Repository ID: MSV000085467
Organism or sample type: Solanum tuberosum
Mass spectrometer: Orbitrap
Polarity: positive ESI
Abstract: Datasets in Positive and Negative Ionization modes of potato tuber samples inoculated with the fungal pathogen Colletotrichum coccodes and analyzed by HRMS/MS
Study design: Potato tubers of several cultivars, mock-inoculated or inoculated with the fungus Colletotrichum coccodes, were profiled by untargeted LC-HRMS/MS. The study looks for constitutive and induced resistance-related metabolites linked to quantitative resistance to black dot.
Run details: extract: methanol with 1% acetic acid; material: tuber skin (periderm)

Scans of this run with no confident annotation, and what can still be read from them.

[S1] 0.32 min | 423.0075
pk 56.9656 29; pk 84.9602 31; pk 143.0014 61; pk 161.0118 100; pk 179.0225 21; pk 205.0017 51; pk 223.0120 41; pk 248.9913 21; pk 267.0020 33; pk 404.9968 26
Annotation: Likely metal adduct ion. Confidence 0.62.

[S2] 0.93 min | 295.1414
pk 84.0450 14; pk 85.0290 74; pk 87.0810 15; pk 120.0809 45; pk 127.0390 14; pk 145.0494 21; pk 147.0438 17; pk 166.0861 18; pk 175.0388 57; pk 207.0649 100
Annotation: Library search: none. No formula scored well. Low-mass fragments fit 120.0809 C8H10N+, 87.0810 C5H11O+, 85.0290 C4H5O2+. Possible markers: 120.0809 (phenylalanine immonium).

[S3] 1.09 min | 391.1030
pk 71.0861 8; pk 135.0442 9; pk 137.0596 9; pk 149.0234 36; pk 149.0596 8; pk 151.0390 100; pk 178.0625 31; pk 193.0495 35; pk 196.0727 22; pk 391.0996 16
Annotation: Ion formula probably C19H19O9+. Confidence 0.65.

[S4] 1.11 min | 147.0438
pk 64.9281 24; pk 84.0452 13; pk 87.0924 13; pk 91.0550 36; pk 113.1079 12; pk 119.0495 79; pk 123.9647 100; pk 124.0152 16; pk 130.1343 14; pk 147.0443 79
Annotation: Fragment formulas: 119.0495 C8H7O+, 91.0550 C7H7+. The ion is C9H7O2+. May be an in-source fragment. Much of the strong signal is not assigned to this ion.

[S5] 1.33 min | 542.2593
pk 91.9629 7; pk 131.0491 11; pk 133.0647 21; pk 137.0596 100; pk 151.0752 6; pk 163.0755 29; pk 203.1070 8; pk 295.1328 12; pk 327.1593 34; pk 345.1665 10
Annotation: [M+NH4]+ of C26H36O11; a weak lead is Secoisolariciresinol monoglucoside, COc1cc(CC(CO)C(COC2OC(CO)C(O)C(O)C2O)Cc2ccc(O)c(OC)c2)ccc1O or something close to it. Class: Lignan glycosides. Confidence 0.52.
Chance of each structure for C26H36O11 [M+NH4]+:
- 0.52 Secoisolariciresinol monoglucoside, COc1cc(CC(CO)C(COC2OC(CO)C(O)C(O)C2O)Cc2ccc(O)c(OC)c2)ccc1O
- 0.10 COc1cc(CC(CO)C(CO)Cc2ccc(OC3OC(CO)C(O)C(O)C3O)c(OC)c2)ccc1O
- 0.38 not listed

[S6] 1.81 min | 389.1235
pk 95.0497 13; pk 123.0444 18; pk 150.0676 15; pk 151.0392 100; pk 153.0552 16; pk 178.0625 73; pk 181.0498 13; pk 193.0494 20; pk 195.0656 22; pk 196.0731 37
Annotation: C20H21O8+; most likely C20H20O8 as [M+H]+. No structure assigned. Confidence 0.83.
Chance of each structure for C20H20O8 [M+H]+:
- 0.27 COc1cc(C2Oc3cc(C=CC=O)cc(OC)c3OC2CO)cc(O)c1O
- 0.73 not listed

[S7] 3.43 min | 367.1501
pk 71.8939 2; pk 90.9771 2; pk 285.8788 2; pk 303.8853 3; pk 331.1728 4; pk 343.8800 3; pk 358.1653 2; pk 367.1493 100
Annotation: Ion formula probably C17H23N2O7+. This spectrum alone may not be enough to confirm it.
